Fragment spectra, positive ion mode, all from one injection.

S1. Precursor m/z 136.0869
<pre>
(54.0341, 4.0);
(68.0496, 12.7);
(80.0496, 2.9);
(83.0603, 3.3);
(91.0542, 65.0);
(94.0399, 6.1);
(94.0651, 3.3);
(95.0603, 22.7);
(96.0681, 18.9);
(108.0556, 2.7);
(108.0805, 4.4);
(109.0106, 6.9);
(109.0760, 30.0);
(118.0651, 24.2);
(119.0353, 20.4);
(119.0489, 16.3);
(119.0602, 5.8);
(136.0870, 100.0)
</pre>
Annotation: Ion formula C7H10N3+; adduct and structure open. tR 223 s.

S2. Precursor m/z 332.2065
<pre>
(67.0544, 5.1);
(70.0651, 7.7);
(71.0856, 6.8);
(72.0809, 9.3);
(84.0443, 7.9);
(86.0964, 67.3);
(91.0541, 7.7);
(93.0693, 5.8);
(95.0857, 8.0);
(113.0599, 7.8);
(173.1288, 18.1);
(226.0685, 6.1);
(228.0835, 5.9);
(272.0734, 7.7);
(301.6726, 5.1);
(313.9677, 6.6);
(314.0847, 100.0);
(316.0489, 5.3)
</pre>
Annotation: Best ion formula, uncertain: C16H30NO6+. A better scan would help confirm this. tR 223 s.

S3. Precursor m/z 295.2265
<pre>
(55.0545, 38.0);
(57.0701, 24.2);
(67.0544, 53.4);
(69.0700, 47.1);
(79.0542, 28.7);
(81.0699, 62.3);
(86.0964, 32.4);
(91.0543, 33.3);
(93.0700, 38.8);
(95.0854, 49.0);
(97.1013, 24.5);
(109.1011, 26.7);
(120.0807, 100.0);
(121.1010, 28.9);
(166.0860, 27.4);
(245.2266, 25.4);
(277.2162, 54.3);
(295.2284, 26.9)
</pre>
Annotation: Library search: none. No formula scored well. Losses from the precursor: H2O to 277.2162. By mass alone: 121.1010 C9H13+, 109.1011 C8H13+, 97.1013 C7H13+, 95.0854 C7H11+, 93.0700 C7H9+, 91.0543 C7H7+, 86.0964 C5H12N+, 81.0699 C6H9+, 79.0542 C6H7+, 69.0700 C5H9+, 67.0544 C5H7+, 57.0701 C4H9+, 55.0545 C4H7+. tR 221 s.

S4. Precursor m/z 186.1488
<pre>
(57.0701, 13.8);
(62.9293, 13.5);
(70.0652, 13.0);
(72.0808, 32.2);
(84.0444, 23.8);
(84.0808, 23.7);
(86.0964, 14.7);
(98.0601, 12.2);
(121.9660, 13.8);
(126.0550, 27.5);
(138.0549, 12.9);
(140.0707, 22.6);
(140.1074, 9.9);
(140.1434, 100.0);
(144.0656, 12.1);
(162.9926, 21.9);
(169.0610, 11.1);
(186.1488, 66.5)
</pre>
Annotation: Likely formula C10H19NO2 ([M+H]+, ion C10H20NO2+). tR 216 s.
Ranked candidates for C10H19NO2 [M+H]+: 3-methyl-2-(pent-4-enylamino)butanoic acid, C=CCCCNC(C(=O)O)C(C)C (0.06); 2-(cyclopentylamino)-3-methylbutanoic acid, CC(C)C(NC1CCCC1)C(=O)O (0.05); 3-methyl-2-(3-methylbut-2-enylamino)butanoic acid, CC(C)=CCNC(C(=O)O)C(C)C (0.04); something else (0.85)
Peak assignments: 186.1488 = C10H20NO2+ (precursor); 140.1434 = C9H18N+ (CH2O2 lost); 140.1074 = C8H14NO+ (C2H6O lost); 98.0601 = C5H8NO+ (C5H12O lost); 86.0964 = C5H12N+; 84.0808 = C5H10N+; 84.0444 = C4H6NO+; 72.0808 = C4H10N+; 70.0652 = C4H8N+; 57.0701 = C4H9+

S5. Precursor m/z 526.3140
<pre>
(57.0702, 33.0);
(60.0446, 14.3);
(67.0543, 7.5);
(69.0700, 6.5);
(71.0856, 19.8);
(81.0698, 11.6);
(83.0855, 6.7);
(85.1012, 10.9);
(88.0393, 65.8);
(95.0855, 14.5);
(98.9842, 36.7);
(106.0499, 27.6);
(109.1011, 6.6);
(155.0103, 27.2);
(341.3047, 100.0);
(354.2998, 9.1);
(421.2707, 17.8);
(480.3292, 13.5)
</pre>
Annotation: A weak lead: LPS 18:0, C24H48NO9P, [M+H]+. tR 223 s.
Peak assignments: 421.2707 = C21H42O6P+; 354.2998 = C21H40NO3+; 341.3047 = C21H41O3+; 155.0103 = C3H8O5P+; 109.1011 = C8H13+; 106.0499 = C3H8NO3+; 98.9842 = H4O4P+; 95.0855 = C7H11+; 88.0393 = C3H6NO2+; 85.1012 = C6H13+; 83.0855 = C6H11+; 81.0698 = C6H9+; 71.0856 = C5H11+; 69.0700 = C5H9+; 67.0543 = C5H7+; 60.0446 = C2H6NO+; 57.0702 = C4H9+

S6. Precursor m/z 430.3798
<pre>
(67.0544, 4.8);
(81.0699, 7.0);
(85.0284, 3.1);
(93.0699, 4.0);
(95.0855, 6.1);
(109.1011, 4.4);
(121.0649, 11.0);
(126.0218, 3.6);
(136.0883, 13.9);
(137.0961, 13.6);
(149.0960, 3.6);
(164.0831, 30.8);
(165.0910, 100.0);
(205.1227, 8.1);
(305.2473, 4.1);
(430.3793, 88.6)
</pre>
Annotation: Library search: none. No formula scored well. By mass alone: 165.0910 C10H13O2+, 137.0961 C9H13O+, 121.0649 C8H9O+, 95.0855 C7H11+, 81.0699 C6H9+. tR 217 s.

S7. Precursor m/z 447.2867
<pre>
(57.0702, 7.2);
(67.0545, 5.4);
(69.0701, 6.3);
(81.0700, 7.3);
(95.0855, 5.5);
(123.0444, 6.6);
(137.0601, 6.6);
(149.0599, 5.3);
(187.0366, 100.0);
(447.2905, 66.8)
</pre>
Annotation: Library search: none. No formula scored well. By mass alone: 137.0601 C8H9O2+, 123.0444 C7H7O2+, 95.0855 C7H11+, 81.0700 C6H9+, 69.0701 C5H9+, 67.0545 C5H7+, 57.0702 C4H9+. tR 214 s.

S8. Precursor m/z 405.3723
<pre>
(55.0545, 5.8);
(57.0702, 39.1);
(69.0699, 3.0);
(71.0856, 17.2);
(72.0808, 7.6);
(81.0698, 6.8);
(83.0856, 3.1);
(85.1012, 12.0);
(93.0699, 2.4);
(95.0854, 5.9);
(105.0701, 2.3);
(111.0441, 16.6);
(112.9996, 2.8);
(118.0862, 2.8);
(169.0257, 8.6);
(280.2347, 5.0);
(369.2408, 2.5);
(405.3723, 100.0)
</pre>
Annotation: [M+H]+ of C27H48O2; a weak lead is 5-henicosylbenzene-1,3-diol, CCCCCCCCCCCCCCCCCCCCCc1cc(O)cc(O)c1 or something close to it. Likely class: Phenols. tR 217 s.
Ranked candidates for C27H48O2 [M+H]+: 5-henicosylbenzene-1,3-diol, CCCCCCCCCCCCCCCCCCCCCc1cc(O)cc(O)c1 (0.57); 4-henicosoxyphenol, CCCCCCCCCCCCCCCCCCCCCOc1ccc(O)cc1 (0.03); something else (0.40)
Peak assignments: 405.3723 = C27H49O2+ (precursor); 111.0441 = C6H7O2+; 105.0701 = C8H9+; 95.0854 = C7H11+; 93.0699 = C7H9+; 85.1012 = C6H13+; 83.0856 = C6H11+; 81.0698 = C6H9+; 71.0856 = C5H11+; 69.0699 = C5H9+; 57.0702 = C4H9+; 55.0545 = C4H7+

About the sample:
Species: Mus musculus
Acquired on: Q Exactive
Preparation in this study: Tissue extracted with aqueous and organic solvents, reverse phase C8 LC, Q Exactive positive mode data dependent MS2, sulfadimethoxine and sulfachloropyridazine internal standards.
Material: small intestine contents
Time: 12 days post infection
Treatment: Trypanosoma cruzi infection
Method: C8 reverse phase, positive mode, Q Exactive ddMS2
Title: Mice GIMap Small-Intestine Positive
MassIVE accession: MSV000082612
